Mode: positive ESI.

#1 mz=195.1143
57.0702, 54 <C4H9+> | 67.0543, 48 <C5H7+> | 81.0698, 48 <C6H9+> | 82.9892, 999 <H4O3P+> | 89.0596, 205 | 107.0490, 104 | 109.1011, 141 <C8H13+ loss of H7O3P> | 113.9636, 246 | 131.9742, 166 | 133.0858, 48 |
135.0439, 98 | 137.0961, 48 | 154.9901, 88 | 163.0388, 132
Interpretation: Ion formula probably C8H20O3P+. The call may need more than this one scan. (p = 0.81). It comes off at 297 s.

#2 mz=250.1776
57.0701, 117 <C4H9+> | 59.0493, 760 <C3H7O+> | 81.0698, 54 <C6H9+> | 85.0647, 47 <C5H9O+> | 93.0698, 52 <C7H9+> | 95.0854, 63 <C7H11+> | 99.0440, 48 <C5H7O2+> | 107.0853, 49 <C8H11+> | 109.1010, 41 <C8H13+> | 115.1117, 54 <C7H15O+> |
121.1014, 42 <C9H13+> | 123.0801, 42 <C8H11O+> | 137.0596, 56 | 250.1772, 999 <C13H25NNaO2+ precursor>
Interpretation: Tentatively 13-aminotridec-8-enoic acid, NCCCCC=CCCCCCCC(=O)O or a related isomer (C13H25NO2, [M+Na]+). Another ion of the same compound would help confirm this. (p = 0.57). It comes off at 295 s.

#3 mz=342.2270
76.0393, 489 <C2H6NO2+> | 95.0854, 619 <C7H11+> | 97.1011, 323 <C7H13+> | 123.0803, 248 <C8H11O+> | 125.0959, 474 <C8H13O+> | 163.0751, 375 <C10H11O2+> | 175.1480, 255 <C13H19+> | 182.1174, 320 <C10H16NO2+> | 189.1120, 999 <C9H17O4+> | 193.1585, 304 <C13H21O+> |
228.1229, 339 <C11H18NO4+> | 249.1846, 584 <C16H25O2+ loss of C2H7NO3> | 268.1906, 302 <C15H26NO3+ loss of C3H6O2> | 324.2165, 288 <C18H30NO4+ loss of H2O>
Interpretation: A weak lead: FA 16:2;O2 amide of glycine, C18H31NO5, [M+H]+. (p = 0.54). It comes off at 295 s.

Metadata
Source given for the study: built environment
Mass spectrometer: Q Exactive
Study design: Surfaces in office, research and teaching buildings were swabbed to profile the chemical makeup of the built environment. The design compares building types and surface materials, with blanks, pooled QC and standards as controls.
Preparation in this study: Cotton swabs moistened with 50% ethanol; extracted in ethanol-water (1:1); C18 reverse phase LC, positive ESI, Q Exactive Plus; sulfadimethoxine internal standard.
Material: metal surface swab
Surface location: keypad
Method: C18 positive ESI Q Exactive Plus
Setting: office building
Extract: 50% ethanol
Dataset: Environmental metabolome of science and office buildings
